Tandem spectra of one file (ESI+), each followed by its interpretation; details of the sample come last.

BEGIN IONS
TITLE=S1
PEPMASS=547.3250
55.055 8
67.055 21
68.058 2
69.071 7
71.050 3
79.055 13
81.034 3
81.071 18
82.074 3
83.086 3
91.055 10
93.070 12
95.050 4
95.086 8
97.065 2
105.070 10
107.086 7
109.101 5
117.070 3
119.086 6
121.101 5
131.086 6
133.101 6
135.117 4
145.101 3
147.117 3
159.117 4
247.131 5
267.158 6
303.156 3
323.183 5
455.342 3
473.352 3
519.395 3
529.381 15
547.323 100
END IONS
Small ions: 159.117 C12H15+, 147.117 C11H15+, 145.101 C11H13+, 135.117 C10H15+, 133.101 C10H13+, 131.086 C10H11+, 121.101 C9H13+, 119.086 C9H11+, 117.070 C9H9+, 109.101 C8H13+, 107.086 C8H11+, 105.070 C8H9+, 97.065 C6H9O+, 95.050 C6H7O+, 83.086 C6H11+, 81.034 C5H5O+. Energy setting: 27.5.

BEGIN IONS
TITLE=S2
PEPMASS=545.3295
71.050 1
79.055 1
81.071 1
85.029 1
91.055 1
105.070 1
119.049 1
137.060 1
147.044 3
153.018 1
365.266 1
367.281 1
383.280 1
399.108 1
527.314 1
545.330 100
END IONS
Neutral losses: C6H12O6 to 365.266. Small ions: 137.060 C8H9O2+. Energy setting: 27.5.

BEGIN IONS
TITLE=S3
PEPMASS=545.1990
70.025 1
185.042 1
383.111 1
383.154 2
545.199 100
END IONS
C26H34NaO11+; most likely C26H34O11 as [M+Na]+. No structure assigned. Energy setting: 27.5.

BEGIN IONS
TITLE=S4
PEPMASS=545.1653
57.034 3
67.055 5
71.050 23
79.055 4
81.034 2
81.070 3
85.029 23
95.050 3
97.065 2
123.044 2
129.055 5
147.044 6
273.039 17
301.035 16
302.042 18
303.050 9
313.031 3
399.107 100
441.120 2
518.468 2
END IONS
C27H29O12+; most likely C27H28O12 as [M+H]+. No structure assigned. Likely class: Flavonoids. Energy setting: 27.5.
Assigned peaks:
67.055 C5H7+
71.050 C4H7O+
79.055 C6H7+
85.029 C4H5O2+
129.055 C6H9O3+
147.044 C9H7O2+
273.039 C14H9O6+
301.035 C15H9O7+
302.042 C15H10O7+•
303.050 C15H11O7+
399.107 C21H19O8+

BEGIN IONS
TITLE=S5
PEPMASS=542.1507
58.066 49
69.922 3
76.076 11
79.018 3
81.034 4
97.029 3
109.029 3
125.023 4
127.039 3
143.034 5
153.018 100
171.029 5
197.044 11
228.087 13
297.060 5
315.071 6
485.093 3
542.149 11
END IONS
Best ion formula, uncertain: C23H28NO14+. Energy setting: 27.5.
Assigned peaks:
58.066 C3H8N+
76.076 C3H10NO+
81.034 C5H5O+
143.034 C6H7O4+
153.018 C7H5O4+
171.029 C7H7O5+
197.044 C9H9O5+
228.087 C10H14NO5+
297.060 C13H13O8+
315.071 C13H15O9+
542.149 precursor

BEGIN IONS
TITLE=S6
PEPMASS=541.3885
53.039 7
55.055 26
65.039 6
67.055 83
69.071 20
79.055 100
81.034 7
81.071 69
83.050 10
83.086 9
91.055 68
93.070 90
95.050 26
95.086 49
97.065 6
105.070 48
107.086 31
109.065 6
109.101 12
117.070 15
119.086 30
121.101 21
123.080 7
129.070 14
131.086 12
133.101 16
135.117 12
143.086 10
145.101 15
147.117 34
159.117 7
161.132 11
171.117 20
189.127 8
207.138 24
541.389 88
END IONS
Best ion formula, uncertain: C34H53O5+. Energy setting: 27.5.
Assigned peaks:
53.039 C4H5+
55.055 C4H7+
65.039 C5H5+
67.055 C5H7+
69.071 C5H9+
79.055 C6H7+
81.034 C5H5O+
81.071 C6H9+
83.050 C5H7O+
83.086 C6H11+
91.055 C7H7+
93.070 C7H9+
95.050 C6H7O+
95.086 C7H11+
97.065 C6H9O+
105.070 C8H9+
107.086 C8H11+
109.065 C7H9O+
109.101 C8H13+
117.070 C9H9+
119.086 C9H11+
121.101 C9H13+
123.080 C8H11O+
129.070 C10H9+
131.086 C10H11+
133.101 C10H13+
135.117 C10H15+
143.086 C11H11+
145.101 C11H13+
147.117 C11H15+
159.117 C12H15+
161.132 C12H17+
171.117 C13H15+
189.127 C13H17O+
207.138 C13H19O2+
541.389 precursor

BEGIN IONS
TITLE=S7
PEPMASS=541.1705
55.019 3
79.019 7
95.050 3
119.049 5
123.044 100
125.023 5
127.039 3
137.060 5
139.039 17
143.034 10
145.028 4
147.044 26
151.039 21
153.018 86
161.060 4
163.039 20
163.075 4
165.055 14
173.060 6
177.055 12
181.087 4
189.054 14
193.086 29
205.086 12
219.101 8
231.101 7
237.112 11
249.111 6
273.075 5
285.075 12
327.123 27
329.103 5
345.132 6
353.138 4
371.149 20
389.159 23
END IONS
C28H29O11+; most likely C28H28O11 as [M+H]+. No structure assigned. Energy setting: 27.5.
Assigned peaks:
79.019 C5H3O+
119.049 C8H7O+
123.044 C7H7O2+
125.023 C6H5O3+
137.060 C8H9O2+
139.039 C7H7O3+
143.034 C6H7O4+
147.044 C9H7O2+
151.039 C8H7O3+
153.018 C7H5O4+
161.060 C10H9O2+
163.039 C9H7O3+
165.055 C9H9O3+
173.060 C11H9O2+
177.055 C10H9O3+
189.054 C11H9O3+
193.086 C11H13O3+
205.086 C12H13O3+
219.101 C13H15O3+
231.101 C14H15O3+
237.112 C13H17O4+
273.075 C15H13O5+
285.075 C16H13O5+
327.123 C19H19O5+
329.103 C18H17O6+
353.138 C21H21O5+
371.149 C21H23O6+
389.159 C21H25O7+

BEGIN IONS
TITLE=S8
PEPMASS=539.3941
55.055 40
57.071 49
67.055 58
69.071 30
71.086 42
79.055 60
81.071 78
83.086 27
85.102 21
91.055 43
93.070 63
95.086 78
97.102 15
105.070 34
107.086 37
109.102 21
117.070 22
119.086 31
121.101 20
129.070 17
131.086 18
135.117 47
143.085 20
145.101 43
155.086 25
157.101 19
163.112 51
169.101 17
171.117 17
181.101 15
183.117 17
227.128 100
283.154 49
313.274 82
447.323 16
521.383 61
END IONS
Best ion formula, uncertain: C31H55O7+. Energy setting: 27.5.
Assigned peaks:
55.055 C4H7+
57.071 C4H9+
67.055 C5H7+
69.071 C5H9+
71.086 C5H11+
79.055 C6H7+
81.071 C6H9+
83.086 C6H11+
85.102 C6H13+
91.055 C7H7+
93.070 C7H9+
95.086 C7H11+
97.102 C7H13+
105.070 C8H9+
107.086 C8H11+
109.102 C8H13+
117.070 C9H9+
119.086 C9H11+
121.101 C9H13+
129.070 C10H9+
131.086 C10H11+
135.117 C10H15+
143.085 C11H11+
145.101 C11H13+
155.086 C12H11+
157.101 C12H13+
163.112 C11H15O+
169.101 C13H13+
171.117 C13H15+
181.101 C14H13+
183.117 C14H15+
227.128 C12H19O4+
283.154 C15H23O5+
313.274 C19H37O3+
521.383 C31H53O6+

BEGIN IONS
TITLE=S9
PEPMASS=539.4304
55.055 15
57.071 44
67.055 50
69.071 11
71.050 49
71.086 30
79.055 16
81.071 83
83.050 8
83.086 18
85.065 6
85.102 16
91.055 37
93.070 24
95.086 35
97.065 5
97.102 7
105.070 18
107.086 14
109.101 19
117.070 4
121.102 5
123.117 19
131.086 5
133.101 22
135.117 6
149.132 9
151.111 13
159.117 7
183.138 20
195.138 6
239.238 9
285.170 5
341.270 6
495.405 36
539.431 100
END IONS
Small ions: 159.117 C12H15+, 151.111 C10H15O+, 135.117 C10H15+, 133.101 C10H13+, 131.086 C10H11+, 123.117 C9H15+, 109.101 C8H13+, 107.086 C8H11+, 105.070 C8H9+, 97.065 C6H9O+, 95.086 C7H11+, 91.055 C7H7+. Energy setting: 27.5.

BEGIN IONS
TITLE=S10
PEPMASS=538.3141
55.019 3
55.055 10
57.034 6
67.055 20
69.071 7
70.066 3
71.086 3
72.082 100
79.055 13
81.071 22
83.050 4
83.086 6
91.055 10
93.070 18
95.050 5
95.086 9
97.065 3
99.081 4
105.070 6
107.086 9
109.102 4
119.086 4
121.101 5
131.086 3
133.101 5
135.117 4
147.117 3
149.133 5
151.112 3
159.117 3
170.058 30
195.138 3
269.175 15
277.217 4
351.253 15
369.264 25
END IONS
Small ions: 107.086 C8H11+, 105.070 C8H9+. Energy setting: 27.5.

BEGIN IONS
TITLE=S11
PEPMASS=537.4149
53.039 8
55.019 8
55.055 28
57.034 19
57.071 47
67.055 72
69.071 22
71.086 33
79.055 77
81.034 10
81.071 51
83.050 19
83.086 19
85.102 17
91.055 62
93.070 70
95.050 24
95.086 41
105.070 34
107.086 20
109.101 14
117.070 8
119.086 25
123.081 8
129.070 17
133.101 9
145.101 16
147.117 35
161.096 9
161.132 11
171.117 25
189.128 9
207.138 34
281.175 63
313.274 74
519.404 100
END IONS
Best ion formula, uncertain: C32H57O6+. Energy setting: 27.5.
Assigned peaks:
53.039 C4H5+
55.019 C3H3O+
55.055 C4H7+
57.034 C3H5O+
57.071 C4H9+
67.055 C5H7+
69.071 C5H9+
71.086 C5H11+
79.055 C6H7+
81.034 C5H5O+
81.071 C6H9+
83.050 C5H7O+
83.086 C6H11+
85.102 C6H13+
91.055 C7H7+
93.070 C7H9+
95.050 C6H7O+
95.086 C7H11+
105.070 C8H9+
107.086 C8H11+
109.101 C8H13+
117.070 C9H9+
119.086 C9H11+
123.081 C8H11O+
129.070 C10H9+
133.101 C10H13+
145.101 C11H13+
147.117 C11H15+
161.096 C11H13O+
161.132 C12H17+
171.117 C13H15+
189.128 C13H17O+
207.138 C13H19O2+
281.175 C16H25O4+
313.274 C19H37O3+
519.404 C32H55O5+

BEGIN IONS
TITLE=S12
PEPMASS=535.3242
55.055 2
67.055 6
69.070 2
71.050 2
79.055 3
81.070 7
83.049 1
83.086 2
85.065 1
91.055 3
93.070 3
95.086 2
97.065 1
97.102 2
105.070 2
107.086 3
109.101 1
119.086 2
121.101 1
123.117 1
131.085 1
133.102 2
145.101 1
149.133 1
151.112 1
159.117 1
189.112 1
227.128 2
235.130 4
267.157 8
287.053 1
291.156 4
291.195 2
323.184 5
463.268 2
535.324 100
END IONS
C28H48NaO8+; most likely C28H48O8 as [M+Na]+. No structure assigned. Energy setting: 27.5.
Assigned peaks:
55.055 C4H7+
67.055 C5H7+
69.070 C5H9+
71.050 C4H7O+
79.055 C6H7+
81.070 C6H9+
83.049 C5H7O+
83.086 C6H11+
85.065 C5H9O+
91.055 C7H7+
93.070 C7H9+
95.086 C7H11+
97.065 C6H9O+
97.102 C7H13+
105.070 C8H9+
107.086 C8H11+
109.101 C8H13+
119.086 C9H11+
121.101 C9H13+
123.117 C9H15+
131.085 C10H11+
133.102 C10H13+
145.101 C11H13+
149.133 C11H17+
151.112 C10H15O+
159.117 C12H15+
189.112 C9H17O4+
227.128 C12H19O4+
235.130 C12H20NaO3+
267.157 C13H24NaO4+
291.156 C15H24NaO4+
291.195 C18H27O3+
323.184 C16H28NaO5+
535.324 precursor

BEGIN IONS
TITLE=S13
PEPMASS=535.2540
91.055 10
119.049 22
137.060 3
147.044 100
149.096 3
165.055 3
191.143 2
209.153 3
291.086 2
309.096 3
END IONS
Ranked ion formulas (unconfirmed): C28H39O10+ 0.72. The first would be C28H38O10 as [M+H]+. If C28H39O10+: peaks explained: 147.044 C9H7O2+, 119.049 C8H7O+, 91.055 C7H7+. Energy setting: 27.5.

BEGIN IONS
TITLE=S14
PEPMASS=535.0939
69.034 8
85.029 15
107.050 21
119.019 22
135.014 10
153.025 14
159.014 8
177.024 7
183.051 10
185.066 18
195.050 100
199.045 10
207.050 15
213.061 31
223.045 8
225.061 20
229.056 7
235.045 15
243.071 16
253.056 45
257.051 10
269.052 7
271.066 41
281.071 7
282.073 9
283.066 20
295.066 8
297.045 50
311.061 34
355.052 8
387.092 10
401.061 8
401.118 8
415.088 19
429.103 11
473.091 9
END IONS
Small ions: 107.050 C7H7O+. Ranked ion formulas (unconfirmed): C20H23O17+ 0.33; C21H27O12S2+ 0.21. Energy setting: 27.5.

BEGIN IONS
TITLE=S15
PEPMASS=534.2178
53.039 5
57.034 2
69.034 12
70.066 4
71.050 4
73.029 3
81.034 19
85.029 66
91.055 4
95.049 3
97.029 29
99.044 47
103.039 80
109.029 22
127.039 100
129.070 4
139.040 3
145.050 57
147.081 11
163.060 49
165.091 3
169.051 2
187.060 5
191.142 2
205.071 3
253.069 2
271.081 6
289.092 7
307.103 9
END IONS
[M+NH4]+ of C23H32O13; a weak lead is COc1cc(C=CCO)cc(OC)c1OC1OC(COC(=O)CC(C)(O)CC(=O)O)C(O)C(O)C1O or something close to it. Energy setting: 27.5.
Ranked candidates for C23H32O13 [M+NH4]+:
COc1cc(C=CCO)cc(OC)c1OC1OC(COC(=O)CC(C)(O)CC(=O)O)C(O)C(O)C1O 0.21
not listed 0.79
Assigned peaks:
53.039 C4H5+
69.034 C4H5O+
81.034 C5H5O+
85.029 C4H5O2+
97.029 C5H5O2+
99.044 C5H7O2+
103.039 C4H7O3+
109.029 C6H5O2+
127.039 C6H7O3+
129.070 C10H9+
145.050 C6H9O4+
147.081 C10H11O+
163.060 C6H11O5+
187.060 C8H11O5+
271.081 C12H15O7+
289.092 C12H17O8+
307.103 C12H19O9+

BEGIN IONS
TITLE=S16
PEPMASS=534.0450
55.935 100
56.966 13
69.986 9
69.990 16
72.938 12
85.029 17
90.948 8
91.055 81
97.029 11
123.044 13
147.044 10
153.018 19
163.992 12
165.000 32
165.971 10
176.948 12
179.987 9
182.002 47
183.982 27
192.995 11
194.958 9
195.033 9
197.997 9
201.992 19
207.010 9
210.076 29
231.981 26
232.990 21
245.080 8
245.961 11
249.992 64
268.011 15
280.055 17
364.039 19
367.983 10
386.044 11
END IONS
Small ions: 123.044 C7H7O2+, 97.029 C5H5O2+. Energy setting: 27.5.

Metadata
Species named by the depositors: Cheniella glauca
Acquired on: Q Exactive
Study: Reference metabolome of Cheniella glauca, several tissues, redundant spectra removed
